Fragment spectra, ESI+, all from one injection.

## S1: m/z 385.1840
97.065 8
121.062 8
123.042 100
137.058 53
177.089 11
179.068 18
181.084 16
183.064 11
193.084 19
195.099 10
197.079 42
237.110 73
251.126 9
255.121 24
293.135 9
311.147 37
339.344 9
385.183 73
Ion formula probably C17H30NaO8+. Observed at 689 s.
Annotated peaks: 97.065 = C6H9O+ | 121.062 = C6H10NaO+ | 137.058 = C6H10NaO2+ | 177.089 = C9H14NaO2+ | 179.068 = C8H12NaO3+ | 181.084 = C8H14NaO3+ | 183.064 = C7H12NaO4+ | 193.084 = C9H14NaO3+ | 195.099 = C9H16NaO3+ | 197.079 = C8H14NaO4+ | 237.110 = C11H18NaO4+ | 251.126 = C12H20NaO4+ | 255.121 = C11H20NaO5+ | 293.135 = C14H22NaO5+ loss of C3H8O3 | 311.147 = C14H24NaO6+ loss of C3H6O2 | 385.183 = C17H30NaO8+ (precursor)

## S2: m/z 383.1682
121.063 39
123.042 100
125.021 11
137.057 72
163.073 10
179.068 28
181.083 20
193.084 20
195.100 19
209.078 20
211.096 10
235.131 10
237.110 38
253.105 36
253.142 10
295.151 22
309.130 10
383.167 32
C17H28NaO8+; most likely C17H28O8 as [M+Na]+. No structure assigned. Observed at 696 s.
Annotated peaks: 121.063 = C6H10NaO+ | 125.021 = C4H6NaO3+ | 137.057 = C6H10NaO2+ | 163.073 = C8H12NaO2+ | 179.068 = C8H12NaO3+ | 181.083 = C8H14NaO3+ | 193.084 = C9H14NaO3+ | 195.100 = C9H16NaO3+ | 209.078 = C9H14NaO4+ | 211.096 = C11H15O4+ | 235.131 = C12H20NaO3+ | 237.110 = C11H18NaO4+ | 253.105 = C11H18NaO5+ | 253.142 = C12H22NaO4+ | 295.151 = C14H24NaO5+ loss of C3H4O3 | 309.130 = C14H22NaO6+ loss of C3H6O2 | 383.167 = C17H28NaO8+ (precursor)

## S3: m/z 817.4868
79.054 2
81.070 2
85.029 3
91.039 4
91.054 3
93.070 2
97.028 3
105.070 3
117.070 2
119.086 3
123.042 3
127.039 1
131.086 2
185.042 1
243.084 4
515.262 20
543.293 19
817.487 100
By mass alone: 131.086 C10H11+, 127.039 C6H7O3+, 119.086 C9H11+, 117.070 C9H9+, 105.070 C8H9+, 97.028 C5H5O2+, 93.070 C7H9+, 91.054 C7H7+, 91.039 C3H7O3+, 85.029 C4H5O2+, 81.070 C6H9+, 79.054 C6H7+. Observed at 701 s.

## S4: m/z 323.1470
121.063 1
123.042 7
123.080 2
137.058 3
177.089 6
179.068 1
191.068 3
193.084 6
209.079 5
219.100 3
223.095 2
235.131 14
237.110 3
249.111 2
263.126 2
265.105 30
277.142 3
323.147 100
C15H24NaO6+; most likely C15H24O6 as [M+Na]+. No structure assigned. Observed at 699 s.
Annotated peaks: 121.063 = C6H10NaO+ | 137.058 = C6H10NaO2+ | 177.089 = C9H14NaO2+ | 179.068 = C8H12NaO3+ | 191.068 = C9H12NaO3+ | 193.084 = C9H14NaO3+ | 209.079 = C9H14NaO4+ | 219.100 = C11H16NaO3+ | 223.095 = C10H16NaO4+ | 235.131 = C12H20NaO3+ loss of C3H4O3 | 237.110 = C11H18NaO4+ loss of C4H6O2 | 249.111 = C12H18NaO4+ loss of C3H6O2 | 263.126 = C13H20NaO4+ loss of C2H4O2 | 265.105 = C12H18NaO5+ loss of C3H6O | 277.142 = C14H22NaO4+ loss of CH2O2 | 323.147 = C15H24NaO6+ (precursor)

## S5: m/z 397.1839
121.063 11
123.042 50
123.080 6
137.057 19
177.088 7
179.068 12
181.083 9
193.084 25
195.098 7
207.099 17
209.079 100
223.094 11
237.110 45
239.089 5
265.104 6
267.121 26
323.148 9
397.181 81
Tentative formulas, best first: C18H30NaO8+ (score 0.27, explains 91%). Observed at 696 s.

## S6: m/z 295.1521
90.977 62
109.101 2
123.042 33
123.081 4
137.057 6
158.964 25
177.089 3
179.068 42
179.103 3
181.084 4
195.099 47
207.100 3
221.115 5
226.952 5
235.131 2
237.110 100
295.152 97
Ion formula probably C14H24NaO5+. Observed at 691 s.
Annotated peaks: 137.057 = C6H10NaO2+ | 179.068 = C8H12NaO3+ | 181.084 = C8H14NaO3+ | 195.099 = C9H16NaO3+ | 221.115 = C11H18NaO3+ loss of C3H6O2 | 237.110 = C11H18NaO4+ loss of C3H6O | 295.152 = C14H24NaO5+ (precursor)

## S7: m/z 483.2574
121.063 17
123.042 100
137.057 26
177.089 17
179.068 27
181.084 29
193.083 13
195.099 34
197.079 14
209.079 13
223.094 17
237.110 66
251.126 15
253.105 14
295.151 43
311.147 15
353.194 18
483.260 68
Tentative formulas, best first: C23H40NaO9+ (score 0.11, explains 97%). Observed at 708 s.

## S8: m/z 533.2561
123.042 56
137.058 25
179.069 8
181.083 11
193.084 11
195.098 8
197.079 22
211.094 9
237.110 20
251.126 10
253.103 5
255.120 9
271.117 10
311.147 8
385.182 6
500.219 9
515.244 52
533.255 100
Ion formula probably C33H33N4O3+. A better scan would help confirm this. Observed at 686 s.

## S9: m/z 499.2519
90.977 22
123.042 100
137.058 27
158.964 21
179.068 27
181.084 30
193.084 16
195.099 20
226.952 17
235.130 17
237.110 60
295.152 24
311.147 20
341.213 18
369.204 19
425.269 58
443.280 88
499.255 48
Ion formula probably C23H40NaO10+. Observed at 686 s.
Annotated peaks: 137.058 = C6H10NaO2+ | 179.068 = C8H12NaO3+ | 181.084 = C8H14NaO3+ | 193.084 = C9H14NaO3+ | 195.099 = C9H16NaO3+ | 235.130 = C12H20NaO3+ | 237.110 = C11H18NaO4+ | 295.152 = C14H24NaO5+ | 311.147 = C14H24NaO6+ | 341.213 = C22H29O3+ | 499.255 = C23H40NaO10+ (precursor)

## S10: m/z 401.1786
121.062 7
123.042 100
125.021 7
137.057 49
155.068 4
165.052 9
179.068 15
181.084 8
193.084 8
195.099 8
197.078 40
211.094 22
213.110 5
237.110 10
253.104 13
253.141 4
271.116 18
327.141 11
C17H30NaO9+; most likely C17H30O9 as [M+Na]+. No structure assigned. Observed at 685 s.
Annotated peaks: 121.062 = C6H10NaO+ | 125.021 = C4H6NaO3+ | 137.057 = C6H10NaO2+ | 155.068 = C6H12NaO3+ | 165.052 = C7H10NaO3+ | 179.068 = C8H12NaO3+ | 181.084 = C8H14NaO3+ | 193.084 = C9H14NaO3+ | 195.099 = C9H16NaO3+ | 197.078 = C8H14NaO4+ | 211.094 = C9H16NaO4+ | 213.110 = C9H18NaO4+ | 237.110 = C11H18NaO4+ | 253.104 = C11H18NaO5+ | 271.116 = C11H20NaO6+ | 327.141 = C14H24NaO7+ loss of C3H6O2

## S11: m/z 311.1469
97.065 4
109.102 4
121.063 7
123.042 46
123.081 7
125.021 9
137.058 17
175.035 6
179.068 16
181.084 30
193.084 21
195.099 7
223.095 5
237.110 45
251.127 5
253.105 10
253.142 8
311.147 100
C14H24NaO6+; most likely C14H24O6 as [M+Na]+. No structure assigned. Observed at 692 s.
Annotated peaks: 97.065 = C6H9O+ | 109.102 = C8H13+ | 121.063 = C6H10NaO+ | 125.021 = C4H6NaO3+ | 137.058 = C6H10NaO2+ | 179.068 = C8H12NaO3+ | 181.084 = C8H14NaO3+ | 193.084 = C9H14NaO3+ | 195.099 = C9H16NaO3+ | 223.095 = C10H16NaO4+ loss of C4H8O2 | 237.110 = C11H18NaO4+ loss of C3H6O2 | 253.105 = C11H18NaO5+ loss of C3H6O | 253.142 = C12H22NaO4+ loss of C2H2O2 | 311.147 = C14H24NaO6+ (precursor)

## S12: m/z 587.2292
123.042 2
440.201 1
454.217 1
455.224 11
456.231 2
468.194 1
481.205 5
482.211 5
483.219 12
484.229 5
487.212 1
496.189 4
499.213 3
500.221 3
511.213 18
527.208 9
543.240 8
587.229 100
C35H31N4O5+; most likely C35H30N4O5 as [M+H]+. No structure assigned. Class: Tetrapyrroles and derivatives. Observed at 684 s.
Structure candidates for C35H30N4O5 [M+H]+, most likely first: C=CC1=C(C)c2cc3[nH]c(c(C=CC(=O)O)c3C)c3c4nc(cc5[nH]c(cc1n2)c(C)c5C=C)C(C)=C4C(=O)C3C(=O)OC (44%) | not listed (56%)
Annotated peaks: 440.201 = C32H26NO+ | 454.217 = C33H28NO+ | 481.205 = C34H27NO2+• | 484.229 = C34H30NO2+ | 487.212 = C31H27N4O2+ | 496.189 = C29H26N3O5+ loss of C6H5N | 499.213 = C32H27N4O2+ loss of C3H4O3 | 511.213 = C33H27N4O2+ loss of C2H4O3 | 527.208 = C33H27N4O3+ loss of C2H4O2 | 543.240 = C34H31N4O3+ loss of CO2 | 587.229 = C35H31N4O5+ (precursor)

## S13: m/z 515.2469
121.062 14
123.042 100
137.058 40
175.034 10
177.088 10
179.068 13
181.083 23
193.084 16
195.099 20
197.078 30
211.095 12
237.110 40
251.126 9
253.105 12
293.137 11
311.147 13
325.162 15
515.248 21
C23H40NaO11+; most likely C23H40O11 as [M+Na]+. No structure assigned. Observed at 694 s.
Annotated peaks: 121.062 = C6H10NaO+ | 137.058 = C6H10NaO2+ | 177.088 = C9H14NaO2+ | 179.068 = C8H12NaO3+ | 181.083 = C8H14NaO3+ | 193.084 = C9H14NaO3+ | 195.099 = C9H16NaO3+ | 197.078 = C8H14NaO4+ | 211.095 = C9H16NaO4+ | 237.110 = C11H18NaO4+ | 251.126 = C12H20NaO4+ | 253.105 = C11H18NaO5+ | 293.137 = C14H22NaO5+ | 311.147 = C14H24NaO6+ | 325.162 = C15H26NaO6+ | 515.248 = C23H40NaO11+ (precursor)

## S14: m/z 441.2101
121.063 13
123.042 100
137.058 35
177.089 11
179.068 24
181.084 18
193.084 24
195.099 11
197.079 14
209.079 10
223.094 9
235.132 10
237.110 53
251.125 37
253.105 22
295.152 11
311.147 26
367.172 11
C20H34NaO9+; most likely C20H34O9 as [M+Na]+. No structure assigned. Observed at 696 s.
Annotated peaks: 121.063 = C6H10NaO+ | 137.058 = C6H10NaO2+ | 177.089 = C9H14NaO2+ | 179.068 = C8H12NaO3+ | 181.084 = C8H14NaO3+ | 193.084 = C9H14NaO3+ | 195.099 = C9H16NaO3+ | 197.079 = C8H14NaO4+ | 209.079 = C9H14NaO4+ | 223.094 = C10H16NaO4+ | 235.132 = C12H20NaO3+ | 237.110 = C11H18NaO4+ | 251.125 = C12H20NaO4+ | 253.105 = C11H18NaO5+ | 295.152 = C14H24NaO5+ | 311.147 = C14H24NaO6+ | 367.172 = C17H28NaO7+ loss of C3H6O2

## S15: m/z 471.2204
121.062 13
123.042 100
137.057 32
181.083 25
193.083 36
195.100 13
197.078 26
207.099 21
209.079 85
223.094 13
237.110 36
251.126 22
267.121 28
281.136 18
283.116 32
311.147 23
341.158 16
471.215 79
Tentative formulas, best first: C21H36NaO10+ (score 0.33, explains 100%). Observed at 686 s.

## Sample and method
Organism listed for the study: Coral
MS platform: Q Exactive
Study: Coral Organelles
